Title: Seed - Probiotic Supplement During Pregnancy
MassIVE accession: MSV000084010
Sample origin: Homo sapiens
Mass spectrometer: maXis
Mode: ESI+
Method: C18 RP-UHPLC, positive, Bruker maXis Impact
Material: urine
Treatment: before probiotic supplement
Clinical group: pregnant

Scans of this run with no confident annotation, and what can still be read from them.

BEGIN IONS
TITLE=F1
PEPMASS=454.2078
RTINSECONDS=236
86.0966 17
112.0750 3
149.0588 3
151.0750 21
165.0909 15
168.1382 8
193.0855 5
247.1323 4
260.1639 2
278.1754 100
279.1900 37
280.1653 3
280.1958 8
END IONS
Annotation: C22H32NO9+; most likely C22H31NO9 as [M+H]+. No structure assigned. This scan alone may not settle the call. (p = 0.89).
Peaks: 86.0966 C5H12N+; 151.0750 C9H11O2+; 165.0909 C10H13O2+; 168.1382 C10H18NO+; 193.0855 C11H13O3+; 278.1754 C16H24NO3+
Ranked candidates for C22H31NO9 [M+H]+: 7% O=C(O)C1OC(Oc2cc(CCCCC(=O)N3CCCCC3)ccc2O)C(O)C(O)C1O (in silico); 6% O=C(O)C1OC(Oc2ccc(CCCCC(=O)N3CCCCC3)cc2O)C(O)C(O)C1O (in silico); 87% other

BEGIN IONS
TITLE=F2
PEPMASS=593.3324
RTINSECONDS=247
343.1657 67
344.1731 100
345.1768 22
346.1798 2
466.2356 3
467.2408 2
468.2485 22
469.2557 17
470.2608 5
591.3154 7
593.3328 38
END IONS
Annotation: C33H45N4O6+; most likely C33H44N4O6 as [M+H]+. No structure assigned. Likely class: Tetrapyrroles and derivatives. (p = 0.88).
Peaks: 343.1657 C19H23N2O4+; 344.1731 C19H24N2O4+•; 468.2485 C26H34N3O5+; 469.2557 C26H35N3O5+•; 593.3328 C33H45N4O6+ precursor
Ranked candidates for C33H44N4O6 [M+H]+: 12% CCC1=C(C)C(=O)NC1CC1=NC(=Cc2[nH]c(CC3NC(=O)C(CC)C3C)c(C)c2CCC(=O)O)C(CCC(=O)O)=C1C (in silico); 4% CCC=C(C)C(Cc1[nH]c(C=C2N=C(CC3NC(=O)C(C)=C3CC)C(C)=C2CCC(=O)O)c(CCC(=O)O)c1C)NC=O; 84% other

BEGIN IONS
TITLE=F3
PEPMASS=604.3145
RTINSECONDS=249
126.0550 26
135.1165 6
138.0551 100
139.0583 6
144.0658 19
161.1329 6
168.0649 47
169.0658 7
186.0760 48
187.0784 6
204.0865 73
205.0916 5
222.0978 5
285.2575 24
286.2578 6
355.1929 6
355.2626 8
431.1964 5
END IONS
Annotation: Low-mass fragments fit 161.1329 C12H17+, 144.0658 C6H10NO3+, 138.0551 C7H8NO2+, 135.1165 C10H15+, 126.0550 C6H8NO2+. No confident formula. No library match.

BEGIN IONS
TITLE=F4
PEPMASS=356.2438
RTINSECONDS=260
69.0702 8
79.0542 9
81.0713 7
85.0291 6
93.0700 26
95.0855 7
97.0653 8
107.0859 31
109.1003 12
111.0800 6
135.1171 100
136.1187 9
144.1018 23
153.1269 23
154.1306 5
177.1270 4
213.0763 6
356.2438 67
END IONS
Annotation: C19H34NO5+; most likely C19H33NO5 as [M+H]+. No structure assigned. (p = 0.71).
Peaks: 69.0702 C5H9+; 79.0542 C6H7+; 85.0291 C4H5O2+; 93.0700 C7H9+; 95.0855 C7H11+; 97.0653 C6H9O+; 107.0859 C8H11+; 109.1003 C8H13+; 111.0800 C7H11O+; 135.1171 C10H15+; 144.1018 C7H14NO2+; 153.1269 C10H17O+; 213.0763 C10H13O5+; 356.2438 C19H34NO5+ precursor

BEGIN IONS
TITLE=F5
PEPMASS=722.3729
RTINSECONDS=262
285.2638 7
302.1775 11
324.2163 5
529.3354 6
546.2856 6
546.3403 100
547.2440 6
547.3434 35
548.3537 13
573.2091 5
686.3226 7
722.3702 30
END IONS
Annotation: C35H57NNaO13+; most likely C35H57NO13 as [M+Na]+. No structure assigned. This ion alone may not settle the call. (p = 0.85).
Peaks: 324.2163 C18H30NO4+; 546.3403 C29H49NNaO7+; 722.3702 C35H57NNaO13+ precursor

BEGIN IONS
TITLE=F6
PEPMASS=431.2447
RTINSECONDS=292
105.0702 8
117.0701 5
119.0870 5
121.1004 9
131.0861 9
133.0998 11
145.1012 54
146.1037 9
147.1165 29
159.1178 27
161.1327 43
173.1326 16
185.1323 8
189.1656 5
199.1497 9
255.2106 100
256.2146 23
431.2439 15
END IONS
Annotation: Likely Androsterone glucuronide, CC12CCC3C(CCC4CC(OC5OC(C(=O)O)C(O)C(O)C5O)CCC43C)C1CCC2=O or a close isomer (C25H38O8, [M+H-2H2O]+). (p = 0.82).
Peaks: 105.0702 C8H9+; 117.0701 C9H9+; 121.1004 C9H13+; 131.0861 C10H11+; 145.1012 C11H13+; 147.1165 C11H15+; 159.1178 C12H15+; 161.1327 C12H17+; 173.1326 C13H17+; 185.1323 C14H17+; 255.2106 C19H27+; 431.2439 C25H35O6+ precursor
Ranked candidates for C25H38O8 [M+H-2H2O]+: 82% Androsterone glucuronide, CC12CCC3C(CCC4CC(OC5OC(C(=O)O)C(O)C(O)C5O)CCC43C)C1CCC2=O; 6% 5alpha-dihydrotestosterone 17-O-(beta-glucuronate), CC12CCC(=O)CC1CCC1C2CCC2(C)C(OC3OC(C(=O)O)C(O)C(O)C3O)CCC12; 12% other

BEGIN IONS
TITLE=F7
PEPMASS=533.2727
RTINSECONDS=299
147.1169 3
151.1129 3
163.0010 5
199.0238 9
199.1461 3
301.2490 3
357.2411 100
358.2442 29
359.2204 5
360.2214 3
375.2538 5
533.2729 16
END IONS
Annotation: C27H42NaO9+; most likely C27H42O9 as [M+Na]+. No structure assigned. Likely class: Steroids and steroid derivatives. (p = 0.88).
Peaks: 163.0010 C6H4NaO4+; 199.0238 C8H7O6+; 357.2411 C21H34NaO3+; 359.2204 C20H32NaO4+; 375.2538 C23H35O4+; 533.2729 C27H42NaO9+ precursor
Ranked candidates for C27H42O9 [M+Na]+: 8% 17alpha-hydroxypregnanolone glucuronide, CC(=O)C1(O)CCC2C3CCC4CC(OC5OC(C(=O)O)C(O)C(O)C5O)CCC4(C)C3CCC21C; 6% CC12CCC(O)CC1CCC1C2CCC2(C)C(C(=O)COC3OC(C(=O)O)C(O)C(O)C3O)CCC12; 86% other

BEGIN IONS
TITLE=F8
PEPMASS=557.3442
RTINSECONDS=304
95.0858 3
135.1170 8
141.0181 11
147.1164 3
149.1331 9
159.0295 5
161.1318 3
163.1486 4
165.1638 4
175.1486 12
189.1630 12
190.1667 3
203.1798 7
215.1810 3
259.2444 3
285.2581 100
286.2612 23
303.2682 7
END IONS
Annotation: C28H49N2O9+; most likely C28H45NO9 as [M+NH4]+. No structure assigned. Likely class: Steroids and steroid derivatives. (p = 0.76).
Peaks: 135.1170 C10H15+; 141.0181 C6H5O4+; 149.1331 C11H17+; 159.0295 C6H7O5+; 163.1486 C12H19+; 165.1638 C12H21+; 175.1486 C13H19+; 189.1630 C14H21+; 203.1798 C15H23+; 285.2581 C21H33+; 303.2682 C21H35O+
Ranked candidates for C28H45NO9 [M+NH4]+: 7% CC(OC1OC(C(=O)O)C(O)C(O)C1O)C1CCC2C3CCC4CC(OC(N)=O)CCC4(C)C3CCC12C (in silico); 3% CC(OC(N)=O)C1CCC2C3CCC4CC(OC5OC(C(=O)O)C(O)C(O)C5O)CCC4(C)C3CCC12C (in silico); 90% other

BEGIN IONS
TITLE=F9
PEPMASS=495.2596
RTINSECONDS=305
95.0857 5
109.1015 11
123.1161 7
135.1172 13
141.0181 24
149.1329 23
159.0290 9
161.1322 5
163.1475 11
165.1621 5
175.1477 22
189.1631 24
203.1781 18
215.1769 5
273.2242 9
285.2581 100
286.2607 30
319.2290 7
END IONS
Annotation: C26H39O9+; most likely C26H38O9 as [M+H]+. No structure assigned. This ion alone may not settle the call. (p = 0.82).
Peaks: 95.0857 C7H11+; 109.1015 C8H13+; 123.1161 C9H15+; 135.1172 C10H15+; 141.0181 C6H5O4+; 149.1329 C11H17+; 159.0290 C6H7O5+; 161.1322 C12H17+; 163.1475 C12H19+; 175.1477 C13H19+; 189.1631 C14H21+; 285.2581 C21H33+

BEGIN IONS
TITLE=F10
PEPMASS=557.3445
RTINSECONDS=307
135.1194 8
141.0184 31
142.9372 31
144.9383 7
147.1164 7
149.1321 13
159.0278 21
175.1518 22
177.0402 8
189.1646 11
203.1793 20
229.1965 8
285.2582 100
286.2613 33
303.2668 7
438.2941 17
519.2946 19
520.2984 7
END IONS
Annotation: C28H49N2O9+; most likely C28H45NO9 as [M+NH4]+. No structure assigned. Likely class: Steroids and steroid derivatives. (p = 0.73).
Peaks: 141.0184 C6H5O4+; 147.1164 C11H15+; 149.1321 C11H17+; 177.0402 C6H9O6+; 189.1646 C14H21+; 203.1793 C15H23+; 285.2582 C21H33+
Ranked candidates for C28H45NO9 [M+NH4]+: 7% CC(OC1OC(C(=O)O)C(O)C(O)C1O)C1CCC2C3CCC4CC(OC(N)=O)CCC4(C)C3CCC12C (in silico); 3% CC(OC(N)=O)C1CCC2C3CCC4CC(OC5OC(C(=O)O)C(O)C(O)C5O)CCC4(C)C3CCC12C (in silico); 90% other

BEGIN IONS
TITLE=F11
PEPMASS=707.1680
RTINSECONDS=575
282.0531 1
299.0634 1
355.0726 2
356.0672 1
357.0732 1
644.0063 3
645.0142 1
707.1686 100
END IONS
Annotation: Likely siloxane background ion. This scan alone may not settle the call. (p = 0.93)

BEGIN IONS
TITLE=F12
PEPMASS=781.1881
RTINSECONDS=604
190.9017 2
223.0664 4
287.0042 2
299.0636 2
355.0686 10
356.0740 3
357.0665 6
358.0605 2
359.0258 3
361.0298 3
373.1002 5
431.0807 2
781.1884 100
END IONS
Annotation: Likely siloxane background ion. (p = 0.95)

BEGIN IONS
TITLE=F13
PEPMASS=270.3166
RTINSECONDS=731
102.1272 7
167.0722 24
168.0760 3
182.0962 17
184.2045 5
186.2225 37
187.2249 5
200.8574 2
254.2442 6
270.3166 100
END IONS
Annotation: Tentative composition C18H40N+.

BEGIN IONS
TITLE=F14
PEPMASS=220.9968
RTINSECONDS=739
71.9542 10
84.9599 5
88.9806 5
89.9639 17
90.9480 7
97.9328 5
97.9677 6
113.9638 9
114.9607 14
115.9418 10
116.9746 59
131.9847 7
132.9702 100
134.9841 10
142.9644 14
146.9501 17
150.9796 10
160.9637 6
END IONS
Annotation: Likely inorganic or metal-containing ion. (p = 0.80)
